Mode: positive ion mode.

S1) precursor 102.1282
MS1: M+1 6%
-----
58.0660 -- 5 <C3H8N+>
72.0816 -- 3 <C4H10N+>
74.0972 -- 15 <C4H12N+>
102.1283 -- 100 <C6H16N+ precursor>
-----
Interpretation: Tentatively Triethylamine, CCN(CC)CC (C6H15N, [M+H]+). Likely class: Organonitrogen compounds. Confidence 0.55. Observed at 215 s. Energy setting: 35.
Candidates for C6H15N [M+H]+, with the chance of each: Triethylamine, CCN(CC)CC, p=55% | none of these, p=45%

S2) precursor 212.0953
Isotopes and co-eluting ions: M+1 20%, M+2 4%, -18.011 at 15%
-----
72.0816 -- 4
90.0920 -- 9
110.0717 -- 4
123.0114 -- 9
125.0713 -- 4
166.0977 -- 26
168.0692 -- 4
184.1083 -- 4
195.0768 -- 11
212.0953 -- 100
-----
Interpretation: Best ion formula, uncertain: C7H18NO4S+. Observed at 217 s. Energy setting: 35.

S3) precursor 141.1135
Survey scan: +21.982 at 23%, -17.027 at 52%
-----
57.0600 -- 18
81.0454 -- 22 <C4H5N2+>
85.0768 -- 38 <C4H9N2+>
95.0609 -- 22 <C5H7N2+>
98.0718 -- 33 <C4H8N3+>
100.0368 -- 17
112.0874 -- 61 <C5H10N3+>
122.0605 -- 20
123.0557 -- 21
141.1137 -- 100 <C6H13N4+ precursor>
-----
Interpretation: Tentatively Methenamine, C1N2CN3CN1CN(C2)C3 (C6H12N4, [M+H]+). Confidence 0.59. Observed at 223 s. Energy setting: 35.
Candidates for C6H12N4 [M+H]+, with the chance of each: Methenamine, C1N2CN3CN1CN(C2)C3, p=59% | 1,3,5,7-tetrazatricyclo[5.1.1.13,5]decane, C1N2CN1CN1CN(C1)C2, p=11% | 1,2,3,4,5,6,7,8-octahydropyrazino[2,3-b]pyrazine, C1CNC2=C(N1)NCCN2, p=5% | 1,3,5-triazatricyclo[3.3.1.03,7]nonan-7-amine, NC12CN3CN(CN1C3)C2, p=5% | none of these, p=20%

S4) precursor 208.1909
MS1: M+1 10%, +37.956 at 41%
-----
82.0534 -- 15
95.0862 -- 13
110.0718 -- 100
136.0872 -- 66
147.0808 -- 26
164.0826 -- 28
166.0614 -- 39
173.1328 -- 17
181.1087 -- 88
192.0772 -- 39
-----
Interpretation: Unassigned. Observed at 230 s. Energy setting: 35.

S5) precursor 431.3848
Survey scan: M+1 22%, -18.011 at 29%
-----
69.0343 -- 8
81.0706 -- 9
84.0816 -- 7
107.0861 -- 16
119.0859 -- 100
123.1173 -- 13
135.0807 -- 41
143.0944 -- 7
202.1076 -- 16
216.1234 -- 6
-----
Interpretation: Candidate ion formulas, none certain: C24H51N2O4+ 0.80. Assuming C24H51N2O4+: fragment formulas: 216.1234 C10H18NO4+, 202.1076 C9H16NO4+, 135.0807 C9H11O+, 123.1173 C9H15+, 119.0859 C9H11+, 107.0861 C8H11+, 84.0816 C5H10N+, 81.0706 C6H9+, 69.0343 C4H5O+. Observed at 213 s. Energy setting: 35.

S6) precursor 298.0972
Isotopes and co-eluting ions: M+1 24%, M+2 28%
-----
110.0719 -- 6 <C5H8N3+>
118.0688 -- 6 <C5H12NS+>
136.0621 -- 100 <C5H6N5+>
157.9943 -- 9
198.0258 -- 24
266.9999 -- 6
281.0516 -- 6
283.0305 -- 16
284.0310 -- 10
298.0987 -- 5 <C11H16N5O3S+ precursor>
-----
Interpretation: Tentatively 5'-methylthioadenosine, CSCC1OC(n2cnc3c(N)ncnc32)C(O)C1O (C11H15N5O3S, [M+H]+). Likely class: 5'-deoxyribonucleosides. Confidence 0.61. Observed at 219 s. Energy setting: 35.
Candidates for C11H15N5O3S [M+H]+, with the chance of each: 5'-methylthioadenosine, CSCC1OC(n2cnc3c(N)ncnc32)C(O)C1O, p=61% | CSC1C(O)C(CO)OC1n1cnc2c(N)ncnc21, p=7% | none of these, p=32%

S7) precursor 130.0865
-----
53.0704 -- 9
54.9569 -- 8
57.0707 -- 14 <C4H9+>
70.0659 -- 57 <C4H8N+>
74.0971 -- 15 <C4H12N+>
84.0451 -- 100 <C4H6NO+>
88.0764 -- 11 <C4H10NO+>
88.1128 -- 70
112.0760 -- 12 <C6H10NO+>
130.0865 -- 31 <C6H12NO2+ precursor>
-----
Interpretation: C6H12NO2+; most likely C6H11NO2 as [M+H]+. No structure assigned. Confidence 0.87. The spectrum may be mixed. Observed at 235 s. Energy setting: 35.

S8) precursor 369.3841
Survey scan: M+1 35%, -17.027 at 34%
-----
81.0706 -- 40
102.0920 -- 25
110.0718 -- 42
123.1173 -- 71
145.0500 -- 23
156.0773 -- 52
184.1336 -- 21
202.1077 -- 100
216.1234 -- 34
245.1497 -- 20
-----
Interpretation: Low-mass fragments fit 156.0773 C6H10N3O2+, 145.0500 C6H9O4+, 123.1173 C9H15+, 110.0718 C5H8N3+, 102.0920 C5H12NO+, 81.0706 C6H9+. Observed at 220 s. Energy setting: 35.

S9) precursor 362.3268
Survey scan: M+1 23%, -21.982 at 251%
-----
69.0343 -- 8 <C4H5O+>
102.0919 -- 17 <C5H12NO+>
123.1173 -- 13 <C9H15+>
146.1177 -- 12 <C7H16NO2+>
169.0975 -- 7
202.1077 -- 14
256.2638 -- 27 <C16H34NO+>
300.2901 -- 57 <C18H38NO2+>
304.8654 -- 10
362.3267 -- 100 <C20H44NO4+ precursor>
-----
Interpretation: Best ion formula, uncertain: C20H44NO4+. Confidence 0.81. Observed at 213 s. Energy setting: 35.

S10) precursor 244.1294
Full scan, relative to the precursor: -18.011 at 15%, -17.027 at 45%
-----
70.0659 -- 100 <C4H8N+>
86.0971 -- 11 <C5H12N+>
102.0919 -- 16 <C5H12NO+>
120.0812 -- 16 <C8H10N+>
127.0869 -- 29 <C6H11N2O+>
130.0502 -- 12 <C5H8NO3+>
147.0766 -- 34 <C5H11N2O3+>
155.0818 -- 11 <C7H11N2O2+>
181.0974 -- 22 <C9H13N2O2+>
244.1295 -- 32 <C10H18N3O4+ precursor>
-----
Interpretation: Likely Pro-Gln, NC(=O)CCC(NC(=O)C1CCCN1)C(=O)O or a close isomer (C10H17N3O4, [M+H]+). Likely class: Carboxylic acids and derivatives. Confidence 0.81. Observed at 216 s. Energy setting: 35.
Candidates for C10H17N3O4 [M+H]+, with the chance of each: Pro-Gln, NC(=O)CCC(NC(=O)C1CCCN1)C(=O)O, p=19% | none of these, p=81%

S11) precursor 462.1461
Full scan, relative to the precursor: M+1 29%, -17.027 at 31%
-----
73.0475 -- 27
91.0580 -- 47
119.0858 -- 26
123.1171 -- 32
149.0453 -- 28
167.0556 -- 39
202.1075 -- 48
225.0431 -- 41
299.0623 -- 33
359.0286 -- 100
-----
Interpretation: Reads as siloxane background ion. Confidence 0.95. Observed at 225 s. Energy setting: 35.

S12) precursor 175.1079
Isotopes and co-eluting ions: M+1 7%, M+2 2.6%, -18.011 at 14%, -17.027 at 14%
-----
70.0659 -- 27 <C4H8N+>
72.0815 -- 100 <C4H10N+>
84.0451 -- 8 <C4H6NO+>
112.0761 -- 78 <C6H10NO+>
116.0710 -- 7 <C5H10NO2+>
118.0865 -- 12 <C5H12NO2+>
129.1026 -- 13 <C6H13N2O+>
130.0866 -- 43 <C6H12NO2+>
158.0815 -- 18 <C7H12NO3+>
175.1082 -- 11 <C7H15N2O3+ precursor>
-----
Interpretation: [M+H]+ of C7H14N2O3; a weak lead is Gly-Val, CC(C)C(NC(=O)CN)C(=O)O or something close to it. Likely class: Carboxylic acids and derivatives. Confidence 0.52. Observed at 217 s. Energy setting: 35.
Candidates for C7H14N2O3 [M+H]+, with the chance of each: Gly-Val, CC(C)C(NC(=O)CN)C(=O)O, p=52% | Glycylnorvaline, CCCC(NC(=O)CN)C(=O)O, p=4% | none of these, p=44%

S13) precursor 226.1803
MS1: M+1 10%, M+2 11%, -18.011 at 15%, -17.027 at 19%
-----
70.0660 -- 57 <C4H8N+>
81.0705 -- 73 <C6H9+>
95.0862 -- 79 <C7H11+>
107.0861 -- 62 <C8H11+>
110.0718 -- 100
156.0771 -- 86
173.1327 -- 68 <C13H17+>
181.0975 -- 50
209.0927 -- 70
226.1803 -- 65 <C13H24NO2+ precursor>
-----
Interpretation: The ion is C13H24NO2+. Confidence 0.99. Observed at 231 s. Energy setting: 35.

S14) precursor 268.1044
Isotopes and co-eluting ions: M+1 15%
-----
57.0707 -- 4 <C4H9+>
81.0704 -- 4
110.0717 -- 27 <C5H8N3+>
136.0621 -- 100 <C5H6N5+>
149.1325 -- 4
155.0423 -- 4
156.0771 -- 12 <C6H10N3O2+>
207.0919 -- 4
251.1505 -- 4
268.1045 -- 7 <C10H14N5O4+ precursor>
-----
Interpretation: [M+H]+ of C10H13N5O4; a weak lead is Adenosine, Nc1ncnc2c1ncn2C1OC(CO)C(O)C1O or something close to it. Confidence 0.61. Observed at 223 s. Energy setting: 35.
Candidates for C10H13N5O4 [M+H]+, with the chance of each: Adenosine, Nc1ncnc2c1ncn2C1OC(CO)C(O)C1O, p=22% | none of these, p=78%

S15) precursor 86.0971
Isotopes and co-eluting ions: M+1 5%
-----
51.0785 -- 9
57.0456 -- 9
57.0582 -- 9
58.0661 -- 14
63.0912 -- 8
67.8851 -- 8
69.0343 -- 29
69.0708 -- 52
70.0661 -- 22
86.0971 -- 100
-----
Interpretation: Losses from the precursor: NH3 to 69.0708, C2H4 to 58.0661. Observed at 220 s. Energy setting: 35.

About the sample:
Species: Bacteroides thetaiotaomicron
MS platform: Thermo Q-Exactive HF
Study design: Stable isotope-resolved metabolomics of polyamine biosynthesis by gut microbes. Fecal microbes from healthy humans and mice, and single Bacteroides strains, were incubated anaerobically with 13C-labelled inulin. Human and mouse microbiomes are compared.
Sample metadata: treatment: 13C-labelled inulin tracer; strain: ATCC 29148; material: microbial cells; method: HILIC-HRMS; time: 24 h
Dataset: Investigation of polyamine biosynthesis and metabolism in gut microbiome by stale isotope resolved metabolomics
